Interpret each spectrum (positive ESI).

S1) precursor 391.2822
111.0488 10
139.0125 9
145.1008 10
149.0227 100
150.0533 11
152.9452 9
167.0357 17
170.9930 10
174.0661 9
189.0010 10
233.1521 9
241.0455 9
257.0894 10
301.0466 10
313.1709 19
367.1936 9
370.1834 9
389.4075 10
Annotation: Best ion formula, uncertain: C24H39O4+. Likely class: Benzene and substituted derivatives. RT = 19.1 min.
Fragment ions: 233.1521 = C15H21O2+ (loss of C9H18O2); 167.0357 = C8H7O4+; 149.0227 = C8H5O3+; 145.1008 = C11H13+

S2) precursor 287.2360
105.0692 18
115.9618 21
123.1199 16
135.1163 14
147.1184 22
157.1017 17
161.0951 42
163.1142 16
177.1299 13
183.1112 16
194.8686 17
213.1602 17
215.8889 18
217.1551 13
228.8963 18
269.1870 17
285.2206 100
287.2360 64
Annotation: Composition C20H31O+; not identified further. RT = 18.9 min

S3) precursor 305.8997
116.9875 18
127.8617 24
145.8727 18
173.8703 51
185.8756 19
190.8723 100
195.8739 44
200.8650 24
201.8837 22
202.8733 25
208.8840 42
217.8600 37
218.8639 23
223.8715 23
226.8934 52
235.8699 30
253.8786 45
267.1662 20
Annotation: Reads as inorganic or metal-containing ion. This scan alone may not settle the call. RT = 20.0 min

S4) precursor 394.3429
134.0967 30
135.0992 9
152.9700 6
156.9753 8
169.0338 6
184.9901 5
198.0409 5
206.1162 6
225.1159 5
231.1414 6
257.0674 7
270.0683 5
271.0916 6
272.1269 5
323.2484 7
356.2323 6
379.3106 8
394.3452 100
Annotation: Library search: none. No confident formula. RT = 18.8 min

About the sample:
Source: Homo sapiens
Instrument: maXis
Study design: MS/MS data were collected from human stool samples in a time course study.
Method: maXis instrument, MS/MS
Material: stool
Project: Human Stool Study from Human Stool
Keywords: Human, Time Course, Stool
MassIVE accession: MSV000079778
